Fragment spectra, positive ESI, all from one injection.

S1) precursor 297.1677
297.167 100 precursor
133.065 21 C9H9O+
279.138 15
131.049 12 C9H7O+
107.049 12 C7H7O+
237.091 9
209.078 8 C9H14NaO4+ loss of C5H12O
215.036 8
233.047 7
211.075 6
Tentative composition C14H26NaO5+. A better scan would help confirm this. Confidence 0.68. Retention 174 s.

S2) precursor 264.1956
264.195 100 precursor
91.054 38 C7H7+
172.133 22 C9H18NO2+ loss of C7H8
207.099 6
58.065 5 C3H8N+
241.054 3
92.058 1
99.044 1
223.094 1
149.023 1
Likely formula C16H26NO2 ([M]+, ion C16H26NO2+). Confidence 0.86. Retention 174 s.
Candidates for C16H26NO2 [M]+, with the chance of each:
- C[N+](C)(CCCCCCC(=O)O)Cc1ccccc1 (in silico): 0.09
- CCCCOC(=O)CC[N+](C)(C)Cc1ccccc1 (in silico): 0.06
- none of these: 0.85

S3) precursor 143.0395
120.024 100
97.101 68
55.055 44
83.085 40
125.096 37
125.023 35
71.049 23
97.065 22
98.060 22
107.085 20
Low-mass fragments fit 98.060 C5H8NO+, 97.065 C6H9O+, 71.049 C4H7O+. Retention 175 s.

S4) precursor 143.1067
120.023 100
97.101 93 C7H13+ loss of CH2O2
55.055 60 C4H7+ loss of C4H8O2
83.085 53 C6H11+ loss of C2H4O2
125.096 46 C8H13O+ loss of H2O
125.023 31
98.060 24
107.085 23 C8H11+ loss of 2 H2O
71.049 22 C4H7O+ loss of C4H8O
97.065 20 C6H9O+ loss of C2H6O
The ion is C8H15O2+. May be an in-source fragment. Confidence 1.00. Retention 176 s.

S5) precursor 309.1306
309.130 100 precursor
169.047 12 C6H10NaO4+
163.073 11 C8H12NaO2+
152.057 6
123.080 6 C8H11O+
211.075 5
267.156 5
109.065 3 C7H9O+
291.158 3
251.126 3 C12H20NaO4+ loss of C2H2O2
Tentative composition C14H22NaO6+. Confidence 0.89. Retention 178 s.

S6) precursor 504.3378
89.060 100 C4H9O2+
133.086 83 C6H13O3+
459.280 38 C20H43O11+ loss of C2H7N
177.112 33 C8H17O4+
504.338 27 precursor
87.044 8 C4H7O2+
221.138 6 C10H21O5+
460.283 5
103.039 4 C4H7O3+
131.070 4
[M+NH4]+ of C22H46O11; best candidate, uncertain: CCOCCOCCOCCOCCOCCOCCOCCOCCOCCOCCO. Likely class: Organooxygen compounds. Confidence 0.64. Retention 178 s.
Candidates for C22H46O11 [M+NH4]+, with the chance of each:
- CCOCCOCCOCCOCCOCCOCCOCCOCCOCCOCCO: 0.64
- OCCOCCOCCOCCOCCCCOCCOCCOCCOCCOCCO: 0.03
- none of these: 0.33

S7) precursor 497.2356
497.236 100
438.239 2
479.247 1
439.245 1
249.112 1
The ion is C20H42KO11+. This ion alone may not settle the call. Retention 179 s.

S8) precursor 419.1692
330.109 100 C18H18O6+•
167.070 53 C9H11O3+
315.086 48 C17H15O6+
331.114 18
217.086 17 C13H13O3+
205.086 16 C12H13O3+
383.148 13 C22H23O6+ loss of 2 H2O
247.096 13 C14H15O4+
401.160 11 C22H25O7+ loss of H2O
173.060 9 C11H9O2+
Likely syringaresinol, COc1cc(C2OCC3C(c4cc(OC)c(O)c(OC)c4)OCC23)cc(OC)c1O or a close isomer (C22H26O8, [M+H]+). Confidence 0.80. Retention 182 s.
Candidates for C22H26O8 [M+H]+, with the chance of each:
- syringaresinol, COc1cc(C2OCC3C(c4cc(OC)c(O)c(OC)c4)OCC23)cc(OC)c1O: 0.43
- none of these: 0.57

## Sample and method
Source given for the study: built environment
MS platform: Q Exactive
Setting: research building
Material: cloth surface swab
Method: C18 positive ESI Q Exactive Plus
Extract: 50% ethanol
Surface location: floor_office
Dataset: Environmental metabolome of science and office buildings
Keywords: built environment
